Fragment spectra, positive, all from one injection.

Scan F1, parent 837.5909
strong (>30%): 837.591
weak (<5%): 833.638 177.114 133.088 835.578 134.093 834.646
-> Ion formula probably C42H86NaO14+. Another ion of the same compound would help confirm this. Eluted at 10.1 min.

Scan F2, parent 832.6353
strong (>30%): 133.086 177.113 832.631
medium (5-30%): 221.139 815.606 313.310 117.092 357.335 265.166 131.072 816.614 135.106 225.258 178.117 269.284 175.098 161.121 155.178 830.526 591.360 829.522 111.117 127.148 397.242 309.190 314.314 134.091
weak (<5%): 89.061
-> C42H90NO14+; most likely C42H86O14 as [M+NH4]+. No structure assigned. Confidence 0.81. Eluted at 10.1 min.
Ranked candidates for C42H86O14 [M+NH4]+: CCCCCCCCCCCCCCCCOCCOCCOCCOCCOCCOCCOCCOCCOCCOCCOCCOCCOCCO, p=0.26; none of these, p=0.74
Fragment ions: 89.061 = C4H9O2+; 111.117 = C8H15+; 117.092 = C6H13O2+; 127.148 = C9H19+; 131.072 = C6H11O3+; 133.086 = C6H13O3+; 155.178 = C11H23+; 175.098 = C8H15O4+; 177.113 = C8H17O4+; 221.139 = C10H21O5+; 225.258 = C16H33+; 265.166 = C12H25O6+; 269.284 = C18H37O+; 309.190 = C14H29O7+; 313.310 = C20H41O2+; 357.335 = C22H45O3+; 591.360 = C26H55O14+; 815.606 = C42H87O14+ (loss of NH3); 832.631 = C42H90NO14+ (precursor)

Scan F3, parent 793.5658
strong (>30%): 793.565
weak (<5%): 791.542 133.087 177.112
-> Ion formula probably C40H82NaO13+. Confidence 0.54. Eluted at 10.2 min.
Ranked candidates for C40H82O13 [M+Na]+: CCCCCCCCCCCCCCCCOCCOCCOCCOCCOCCOCCOCCOCCOCCOCCOCCOCCO, p=0.36; none of these, p=0.64
Fragment ions: 133.087 = C6H13O3+; 177.112 = C8H17O4+; 793.565 = C40H82NaO13+ (precursor)

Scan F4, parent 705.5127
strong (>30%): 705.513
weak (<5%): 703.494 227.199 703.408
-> Ion formula C36H74NaO11+; adduct and structure open. Another ion of the same compound would help confirm this. Eluted at 10.2 min.

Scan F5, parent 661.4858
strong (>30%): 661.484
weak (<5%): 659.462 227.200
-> Ion formula C34H70NaO10+; adduct and structure open. Another ion of the same compound would help confirm this. Eluted at 10.3 min.

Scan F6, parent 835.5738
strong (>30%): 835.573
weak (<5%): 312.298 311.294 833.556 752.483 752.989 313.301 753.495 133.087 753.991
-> C42H84NaO14+; most likely C42H84O14 as [M+Na]+. No structure assigned. Eluted at 10.5 min.

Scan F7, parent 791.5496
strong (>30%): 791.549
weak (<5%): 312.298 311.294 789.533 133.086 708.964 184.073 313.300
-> [M+Na]+ of C40H80O13; a weak lead is CCCCCCCCCCCCCCCCCC(=O)OCCOCCOCCOCCOCCOCCOCCOCCOCCOCCOCCO or something close to it. Another ion of the same compound would help confirm this. Confidence 0.62. Eluted at 10.6 min.
Fragment ions: 133.086 = C6H13O3+; 311.294 = C20H39O2+; 791.549 = C40H80NaO13+ (precursor)

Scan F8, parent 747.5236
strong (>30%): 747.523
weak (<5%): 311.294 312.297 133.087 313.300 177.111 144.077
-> Ion formula probably C38H76NaO12+. Confidence 0.72. Eluted at 10.6 min.
Ranked candidates for C38H76O12 [M+Na]+: CCCCCCCCCCCCCCCCCC(=O)OCCOCCOCCOCCOCCOCCOCCOCCOCCOCCO, p=0.41; none of these, p=0.59
Fragment ions: 133.087 = C6H13O3+; 177.111 = C8H17O4+; 311.294 = C20H39O2+; 747.523 = C38H76NaO12+ (precursor)

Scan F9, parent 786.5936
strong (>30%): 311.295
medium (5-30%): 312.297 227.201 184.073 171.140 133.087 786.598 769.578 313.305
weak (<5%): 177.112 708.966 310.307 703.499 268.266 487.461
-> [M+NH4]+ of C40H80O13; a weak lead is CCCCCCCCCCCCCCCCCC(=O)OCCOCCOCCOCCOCCOCCOCCOCCOCCOCCOCCO or something close to it. Confidence 0.63. Eluted at 10.6 min.
Ranked candidates for C40H80O13 [M+NH4]+: CCCCCCCCCCCCCCCCCC(=O)OCCOCCOCCOCCOCCOCCOCCOCCOCCOCCOCCO, p=0.63; none of these, p=0.37
Fragment ions: 133.087 = C6H13O3+; 171.140 = C10H19O2+; 177.112 = C8H17O4+; 227.201 = C14H27O2+; 311.295 = C20H39O2+; 786.598 = C40H84NO13+ (precursor)

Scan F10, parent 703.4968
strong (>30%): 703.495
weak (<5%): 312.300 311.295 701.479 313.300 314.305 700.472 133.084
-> Ion formula probably C36H72NaO11+. Confidence 0.60. Eluted at 10.7 min.
Ranked candidates for C36H72O11 [M+Na]+: CCCCCCCCCCCCCCCCCC(=O)OCCOCCOCCOCCOCCOCCOCCOCCOCCO, p=0.48; none of these, p=0.52
Fragment ions: 133.084 = C6H13O3+; 311.295 = C20H39O2+; 703.495 = C36H72NaO11+ (precursor)

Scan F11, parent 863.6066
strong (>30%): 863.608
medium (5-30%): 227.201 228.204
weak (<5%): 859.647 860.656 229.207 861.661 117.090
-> [M+Na]+ of C44H88O14; a weak lead is CCCCCCCCCCCC(=O)OCCOCCOCCOCCOCCOCCOCCOCCOCCOCCOCCOCCOCCCCCCCC or something close to it. Another ion of the same compound would help confirm this. Confidence 0.60. Eluted at 10.9 min.
Fragment ions: 117.090 = C6H13O2+; 227.201 = C14H27O2+; 863.608 = C44H88NaO14+ (precursor)

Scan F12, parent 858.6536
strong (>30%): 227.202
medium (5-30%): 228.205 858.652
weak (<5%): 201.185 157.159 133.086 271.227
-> [M+NH4]+ of C44H88O14; a weak lead is CCCCCCCCCCCC(=O)OCCOCCOCCOCCOCCOCCOCCOCCOCCOCCOCCOCCOCCCCCCCC or something close to it. Confidence 0.66. Eluted at 10.9 min.
Ranked candidates for C44H88O14 [M+NH4]+: CCCCCCCCCCCC(=O)OCCOCCOCCOCCOCCOCCOCCOCCOCCOCCOCCOCCOCCCCCCCC, p=0.66; none of these, p=0.34
Fragment ions: 227.202 = C14H27O2+; 858.652 = C44H92NO14+ (precursor)

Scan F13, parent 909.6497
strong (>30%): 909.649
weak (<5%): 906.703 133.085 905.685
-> Ion formula probably C46H94NaO15+. Another ion of the same compound would help confirm this. Eluted at 11.0 min.

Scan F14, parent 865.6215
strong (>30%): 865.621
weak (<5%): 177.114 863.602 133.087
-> C44H90NaO14+; most likely C44H90O14 as [M+Na]+. No structure assigned. Another ion of the same compound would help confirm this. Confidence 0.79. Eluted at 11.0 min.
Fragment ions: 133.087 = C6H13O3+; 177.114 = C8H17O4+; 865.621 = C44H90NaO14+ (precursor)

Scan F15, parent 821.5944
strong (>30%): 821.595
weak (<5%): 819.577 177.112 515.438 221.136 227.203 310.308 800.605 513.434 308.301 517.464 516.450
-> Ion formula probably C42H86NaO13+. Another ion of the same compound would help confirm this. Eluted at 11.0 min.

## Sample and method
Species named by the depositors: Homo sapiens
Instrument: maXis
Health: no asthma
Material: child mattress dust
Dataset: Mattress Dust
Repository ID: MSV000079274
